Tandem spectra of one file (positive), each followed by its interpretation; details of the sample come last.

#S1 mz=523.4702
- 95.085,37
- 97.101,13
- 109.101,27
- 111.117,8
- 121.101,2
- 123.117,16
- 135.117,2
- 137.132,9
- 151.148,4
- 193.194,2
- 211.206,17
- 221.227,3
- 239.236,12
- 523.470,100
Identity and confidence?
Tentative composition C33H63O4+. Retention time: 4180 s.
Peak assignments: 95.085 C7H11+; 97.101 C7H13+; 109.101 C8H13+; 111.117 C8H15+; 121.101 C9H13+; 123.117 C9H15+; 135.117 C10H15+; 137.132 C10H17+; 151.148 C11H19+; 193.194 C14H25+; 211.206 C14H27O+; 221.227 C16H29+; 239.236 C16H31O+; 523.470 C33H63O4+ precursor

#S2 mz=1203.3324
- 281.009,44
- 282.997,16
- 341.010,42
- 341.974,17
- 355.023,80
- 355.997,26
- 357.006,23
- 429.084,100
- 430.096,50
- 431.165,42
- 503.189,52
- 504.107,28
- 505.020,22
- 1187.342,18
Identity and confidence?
Likely siloxane background ion. This scan alone may not settle the call. Retention time: 4173 s.

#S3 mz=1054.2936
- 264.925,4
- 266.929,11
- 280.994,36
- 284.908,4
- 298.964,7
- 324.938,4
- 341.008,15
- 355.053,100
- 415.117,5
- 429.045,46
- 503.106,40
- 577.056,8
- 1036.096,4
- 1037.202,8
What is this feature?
Likely siloxane background ion. This scan alone may not settle the call. Retention time: 4099 s.

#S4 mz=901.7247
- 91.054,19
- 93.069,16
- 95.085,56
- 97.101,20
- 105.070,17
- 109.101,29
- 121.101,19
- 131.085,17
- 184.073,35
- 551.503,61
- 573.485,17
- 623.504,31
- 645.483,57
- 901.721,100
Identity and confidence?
By mass alone: 131.085 C10H11+, 121.101 C9H13+, 109.101 C8H13+, 105.070 C8H9+, 97.101 C7H13+, 95.085 C7H11+, 93.069 C7H9+, 91.054 C7H7+. Often a marker: 91.054 (benzyl or tropylium); isomers are possible. Retention time: 4218 s.

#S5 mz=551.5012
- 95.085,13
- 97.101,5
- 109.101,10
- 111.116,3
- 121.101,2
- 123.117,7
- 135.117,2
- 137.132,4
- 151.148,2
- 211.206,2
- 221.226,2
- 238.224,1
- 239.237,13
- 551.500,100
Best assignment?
Composition C35H67O4+; not identified further. Class: Glycerolipids. Retention time: 4235 s.
Peak assignments: 95.085 C7H11+; 97.101 C7H13+; 109.101 C8H13+; 111.116 C8H15+; 121.101 C9H13+; 123.117 C9H15+; 135.117 C10H15+; 137.132 C10H17+; 151.148 C11H19+; 211.206 C14H27O+; 221.226 C16H29+; 239.237 C16H31O+; 551.500 C35H67O4+ precursor

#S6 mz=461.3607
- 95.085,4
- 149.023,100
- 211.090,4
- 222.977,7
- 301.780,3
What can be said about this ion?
Ion C29H49O4+, likely [M+H]+ of C29H48O4; structure open. Class: Benzene and substituted derivatives. Retention time: 4077 s.
Peak assignments: 149.023 C8H5O3+
Candidates for C29H48O4 [M+H]+, with the chance of each: 1-O-decyl 2-O-undecyl benzene-1,2-dicarboxylate, CCCCCCCCCCCOC(=O)c1ccccc1C(=O)OCCCCCCCCCC (0.27); 1-O-decyl 2-O-(9-methyldecyl) benzene-1,2-dicarboxylate, CCCCCCCCCCOC(=O)c1ccccc1C(=O)OCCCCCCCCC(C)C (0.05); 1-O-hexadecyl 2-O-(3-methylbutyl) benzene-1,2-dicarboxylate, CCCCCCCCCCCCCCCCOC(=O)c1ccccc1C(=O)OCCC(C)C (0.04); CCCCCCCCCCCCCCOC(=O)c1ccccc1C(=O)OC(C)CCC(C)C (0.03); 2-O-(8-methylnonyl) 1-O-undecyl benzene-1,2-dicarboxylate, CCCCCCCCCCCOC(=O)c1ccccc1C(=O)OCCCCCCCC(C)C (0.03); other (0.58)

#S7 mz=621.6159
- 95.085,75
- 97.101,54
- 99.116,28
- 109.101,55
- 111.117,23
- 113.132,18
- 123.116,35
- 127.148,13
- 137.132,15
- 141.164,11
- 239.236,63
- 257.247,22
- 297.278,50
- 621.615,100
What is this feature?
Candidate ion formulas, none certain: C41H81O3+, score 0.81. If right, neutral C41H80O3, [M+H]+. Assuming C41H81O3+: main product ions: 297.278 C19H37O2+, 257.247 C16H33O2+, 239.236 C16H31O+, 141.164 C10H21+, 137.132 C10H17+, 127.148 C9H19+, 123.116 C9H15+, 113.132 C8H17+, 111.117 C8H15+, 109.101 C8H13+, 99.116 C7H15+, 97.101 C7H13+, 95.085 C7H11+. Retention time: 4094 s.

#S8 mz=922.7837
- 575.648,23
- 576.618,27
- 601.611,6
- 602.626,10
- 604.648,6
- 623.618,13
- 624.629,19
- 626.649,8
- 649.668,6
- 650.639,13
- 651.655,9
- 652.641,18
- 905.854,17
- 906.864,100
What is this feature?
Tentative composition C59H104NO6+. Much of the strong signal is not assigned to this ion. Retention time: 4188 s.

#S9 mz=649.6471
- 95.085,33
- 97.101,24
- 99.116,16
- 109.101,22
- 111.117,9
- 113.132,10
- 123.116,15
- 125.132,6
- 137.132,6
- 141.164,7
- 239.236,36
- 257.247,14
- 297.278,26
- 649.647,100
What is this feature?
Tentative composition C43H85O3+. Another ion of the same compound would help confirm this. Retention time: 4163 s.
Peak assignments: 95.085 C7H11+; 97.101 C7H13+; 99.116 C7H15+; 109.101 C8H13+; 111.117 C8H15+; 113.132 C8H17+; 123.116 C9H15+; 125.132 C9H17+; 137.132 C10H17+; 141.164 C10H21+; 239.236 C16H31O+; 257.247 C16H33O2+; 297.278 C19H37O2+; 649.647 C43H85O3+ precursor

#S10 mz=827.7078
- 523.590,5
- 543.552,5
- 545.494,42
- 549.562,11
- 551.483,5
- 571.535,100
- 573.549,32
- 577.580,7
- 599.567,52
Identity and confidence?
Composition C51H96NaO6+; not identified further. This scan alone may not settle the call. Retention time: 4234 s.

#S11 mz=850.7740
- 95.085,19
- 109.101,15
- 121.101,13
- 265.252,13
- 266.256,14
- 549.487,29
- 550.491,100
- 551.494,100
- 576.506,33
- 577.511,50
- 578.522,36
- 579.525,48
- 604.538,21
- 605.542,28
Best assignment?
Tentative composition C53H102NO6+. The selected precursor is its M+2 isotope peak. Retention time: 4229 s.

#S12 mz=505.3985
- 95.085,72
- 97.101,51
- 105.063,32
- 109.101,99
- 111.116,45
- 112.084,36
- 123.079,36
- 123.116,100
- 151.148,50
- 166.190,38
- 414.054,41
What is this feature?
Tentative composition C30H53N2O4+. This scan alone may not settle the call. Retention time: 4130 s.
Peak assignments: 95.085 C7H11+; 97.101 C7H13+; 109.101 C8H13+; 111.116 C8H15+; 123.116 C9H15+; 151.148 C11H19+

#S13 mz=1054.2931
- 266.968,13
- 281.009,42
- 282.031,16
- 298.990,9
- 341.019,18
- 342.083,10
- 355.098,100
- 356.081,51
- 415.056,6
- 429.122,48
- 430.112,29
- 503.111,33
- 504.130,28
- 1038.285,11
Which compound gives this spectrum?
Likely siloxane background ion. This scan alone may not settle the call. Retention time: 4097 s.

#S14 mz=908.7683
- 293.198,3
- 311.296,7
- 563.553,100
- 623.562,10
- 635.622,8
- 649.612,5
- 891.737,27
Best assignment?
Tentative composition C58H102NO6+. Retention time: 4195 s.
Peak assignments: 563.553 C41H71+; 623.562 C39H75O5+; 649.612 C42H81O4+

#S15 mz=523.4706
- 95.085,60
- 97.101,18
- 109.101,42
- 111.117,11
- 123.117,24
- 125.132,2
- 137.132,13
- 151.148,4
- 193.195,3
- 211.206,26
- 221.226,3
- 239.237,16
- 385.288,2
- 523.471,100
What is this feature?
Tentative composition C33H63O4+. Retention time: 4237 s.
Peak assignments: 95.085 C7H11+; 97.101 C7H13+; 109.101 C8H13+; 111.117 C8H15+; 123.117 C9H15+; 137.132 C10H17+; 151.148 C11H19+; 193.195 C14H25+; 211.206 C14H27O+; 221.226 C16H29+; 239.237 C16H31O+; 523.471 C33H63O4+ precursor

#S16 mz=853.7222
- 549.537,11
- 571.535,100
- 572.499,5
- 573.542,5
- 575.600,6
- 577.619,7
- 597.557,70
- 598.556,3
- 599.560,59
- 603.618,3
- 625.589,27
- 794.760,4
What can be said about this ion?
Composition C53H98NaO6+; not identified further. This scan alone may not settle the call. Retention time: 4234 s.
Peak assignments: 599.560 C37H75O5+

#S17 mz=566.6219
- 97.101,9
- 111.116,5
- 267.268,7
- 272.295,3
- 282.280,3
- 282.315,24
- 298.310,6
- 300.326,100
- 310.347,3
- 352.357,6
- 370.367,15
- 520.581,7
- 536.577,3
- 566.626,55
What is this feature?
Candidate ion formulas, none certain: C38H80NO+, score 0.73. If right, neutral C38H79NO, [M+H]+. Assuming C38H80NO+: main product ions: 520.581 C36H74N+, 300.326 C19H42NO+, 298.310 C19H40NO+, 282.315 C19H40N+, 267.268 C18H35O+, 111.116 C8H15+, 97.101 C7H13+. Retention time: 4057 s.

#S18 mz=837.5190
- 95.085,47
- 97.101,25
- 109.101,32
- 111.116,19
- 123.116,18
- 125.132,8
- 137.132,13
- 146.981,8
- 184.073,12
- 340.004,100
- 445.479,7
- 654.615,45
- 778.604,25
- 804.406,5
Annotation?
By mass alone: 137.132 C10H17+, 125.132 C9H17+, 123.116 C9H15+, 111.116 C8H15+, 109.101 C8H13+, 97.101 C7H13+, 95.085 C7H11+. Retention time: 4113 s.

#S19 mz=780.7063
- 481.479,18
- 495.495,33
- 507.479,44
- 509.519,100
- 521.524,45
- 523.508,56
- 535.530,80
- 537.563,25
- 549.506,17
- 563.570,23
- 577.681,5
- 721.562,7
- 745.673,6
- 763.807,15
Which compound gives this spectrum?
Tentative composition C48H94NO6+. This scan alone may not settle the call. Retention time: 4155 s.

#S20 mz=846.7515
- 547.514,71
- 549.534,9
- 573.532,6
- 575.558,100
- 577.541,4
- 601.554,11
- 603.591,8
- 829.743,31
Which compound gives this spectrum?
Composition C53H100NO6+; not identified further. This scan alone may not settle the call. Retention time: 4183 s.

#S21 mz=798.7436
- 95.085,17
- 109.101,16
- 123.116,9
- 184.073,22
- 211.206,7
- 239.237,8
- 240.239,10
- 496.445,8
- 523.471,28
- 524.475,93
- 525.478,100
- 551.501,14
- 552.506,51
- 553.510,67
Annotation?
Tentative composition C49H98NO6+. The selected precursor is its M+2 isotope peak. Retention time: 4230 s.

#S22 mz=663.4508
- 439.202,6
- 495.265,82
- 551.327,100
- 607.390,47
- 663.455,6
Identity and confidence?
Likely Tris(2,4-di-tert-butylphenyl)phosphate, CC(C)(C)c1ccc(OP(=O)(Oc2ccc(C(C)(C)C)cc2C(C)(C)C)Oc2ccc(C(C)(C)C)cc2C(C)(C)C)c(C(C)(C)C)c1 or a close isomer (C42H63O4P, [M+H]+). Class: Organic phosphoric acids and derivatives. Retention time: 4111 s.
Peak assignments: 439.202 C26H32O4P+; 495.265 C30H40O4P+ (loss of C12H24); 551.327 C34H48O4P+ (loss of C8H16); 607.390 C38H56O4P+ (loss of C4H8); 663.455 C42H64O4P+ precursor
Candidates for C42H63O4P [M+H]+, with the chance of each: Tris(2,4-di-tert-butylphenyl)phosphate, CC(C)(C)c1ccc(OP(=O)(Oc2ccc(C(C)(C)C)cc2C(C)(C)C)Oc2ccc(C(C)(C)C)cc2C(C)(C)C)c(C(C)(C)C)c1 (0.40); tris(3,5-ditert-butylphenyl) phosphate, CC(C)(C)c1cc(OP(=O)(Oc2cc(C(C)(C)C)cc(C(C)(C)C)c2)Oc2cc(C(C)(C)C)cc(C(C)(C)C)c2)cc(C(C)(C)C)c1 (0.04); other (0.56)

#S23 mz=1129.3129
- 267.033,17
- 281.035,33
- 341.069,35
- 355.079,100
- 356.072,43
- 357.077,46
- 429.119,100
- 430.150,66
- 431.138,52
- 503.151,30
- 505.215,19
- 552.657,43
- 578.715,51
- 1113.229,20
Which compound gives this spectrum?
Likely siloxane background ion. This scan alone may not settle the call. Retention time: 4138 s.

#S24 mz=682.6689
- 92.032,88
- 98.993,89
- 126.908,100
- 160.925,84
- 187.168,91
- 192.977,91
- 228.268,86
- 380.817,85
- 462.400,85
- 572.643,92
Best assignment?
Tentative composition C43H88NO4+. This scan alone may not settle the call. Retention time: 4108 s.

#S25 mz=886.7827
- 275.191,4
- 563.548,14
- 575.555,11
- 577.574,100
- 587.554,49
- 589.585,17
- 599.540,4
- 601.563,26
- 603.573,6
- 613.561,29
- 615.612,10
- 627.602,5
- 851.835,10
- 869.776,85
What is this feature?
Tentative composition C56H104NO6+. Retention time: 4225 s.

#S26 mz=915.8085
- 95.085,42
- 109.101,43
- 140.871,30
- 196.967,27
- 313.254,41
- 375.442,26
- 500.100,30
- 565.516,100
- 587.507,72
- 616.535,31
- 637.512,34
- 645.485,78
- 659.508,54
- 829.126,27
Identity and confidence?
Tentative composition C57H107N2O6+. Another ion of the same compound would help confirm this. Retention time: 4237 s.

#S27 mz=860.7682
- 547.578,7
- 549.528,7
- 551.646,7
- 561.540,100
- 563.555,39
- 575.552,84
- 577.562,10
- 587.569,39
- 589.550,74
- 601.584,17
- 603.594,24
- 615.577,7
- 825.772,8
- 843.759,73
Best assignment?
Tentative composition C54H102NO6+. This scan alone may not settle the call. Retention time: 4215 s.

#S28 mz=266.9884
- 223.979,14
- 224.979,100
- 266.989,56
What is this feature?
Likely inorganic or metal-containing ion. Retention time: 4107 s.

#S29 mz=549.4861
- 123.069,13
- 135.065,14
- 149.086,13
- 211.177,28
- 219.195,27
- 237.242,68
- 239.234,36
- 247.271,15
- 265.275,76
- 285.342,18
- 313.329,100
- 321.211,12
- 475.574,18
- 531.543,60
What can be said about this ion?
Composition C35H65O4+; not identified further. This scan alone may not settle the call. Retention time: 4186 s.

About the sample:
Sample origin: Homo sapiens
Instrument: LTQ Orbitrap Velos
Material: Calu-3 2B4 cells
Treatment: mock infection
Time: 0 hours
Method: lipidomics, positive mode
Project: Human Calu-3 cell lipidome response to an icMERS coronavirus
